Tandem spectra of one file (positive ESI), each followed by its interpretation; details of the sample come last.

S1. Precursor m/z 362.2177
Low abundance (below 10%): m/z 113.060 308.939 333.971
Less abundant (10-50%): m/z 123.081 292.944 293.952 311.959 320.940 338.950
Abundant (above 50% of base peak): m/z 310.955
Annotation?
Ion formula probably C17H32NO7+. A better scan would help confirm this. Some main peaks are unassigned, so the spectrum may be mixed. RT = 4.4 min

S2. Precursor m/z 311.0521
Low abundance (below 10%): m/z 114.037 [C5H8NS+ (loss of C8H7NO3S)] 154.032 [C7H8NOS+ (loss of C6H7NO2S)] 173.071 [C10H9N2O+ (loss of C3H6O2S2)] 191.036 192.015 [C6H10NO2S2+ (loss of C7H5NO)] 265.064 277.064 [C13H13N2O3S+ (loss of H2S)]
Less abundant (10-50%): m/z 158.027 [C6H8NO2S+ (loss of C7H7NOS)]
Abundant (above 50% of base peak): m/z 190.032 [C10H8NOS+ (loss of C3H7NO2S)] 311.052 [C13H15N2O3S2+ precursor]
What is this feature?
[M+H]+ of C13H14N2O3S2, probably O=C(O)C1CSC(C2CSC(c3ccccc3O)=N2)N1. Likely class: Carboxylic acids and derivatives. Confidence 0.75. RT = 4.4 min.
Possible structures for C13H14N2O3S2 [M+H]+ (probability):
  O=C(O)C1CSC(C2CSC(c3ccccc3O)=N2)N1 0.75
  none of these 0.25

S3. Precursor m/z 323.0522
Low abundance (below 10%): m/z 100.022 [C4H6NS+] 220.063
Less abundant (10-50%): m/z 102.037 [C4H8NS+] 146.027 [C5H8NO2S+ from *C1SCC(C(=O)O)N1C] 178.032 [C9H8NOS+ from *c1csc(-c2ccccc2O)n1] 190.032 [C10H8NOS+ (loss of C4H7NO2S)] 222.004 [C10H8NOS2+ (loss of C4H7NO2)] 279.062 [C13H15N2OS2+ (loss of CO2)]
Abundant (above 50% of base peak): m/z 219.059 [C11H11N2OS+ (loss of C3H4O2S)] 323.052 [C14H15N2O3S2+ precursor]
Best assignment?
[M+H]+ of C14H14N2O3S2, probably CN1C(C(=O)O)CSC1c1csc(-c2ccccc2O)n1. Likely class: Carboxylic acids and derivatives. Confidence 0.72. RT = 4.5 min.
Possible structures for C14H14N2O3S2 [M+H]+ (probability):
  CN1C(C(=O)O)CSC1c1csc(-c2ccccc2O)n1 0.72
  none of these 0.28

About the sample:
Organism or sample type: Pseudomonas sp. GV101
Mass spectrometer: Q Exactive
Study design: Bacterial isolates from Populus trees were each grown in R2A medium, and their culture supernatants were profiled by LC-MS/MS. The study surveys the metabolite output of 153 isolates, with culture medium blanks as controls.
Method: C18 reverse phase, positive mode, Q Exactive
Medium: R2A
Material: culture supernatant
Extract: methanol-water (1:1)
Strain: Pseudomonas sp. GV101
Project: Populus trees 153 microbial isolates
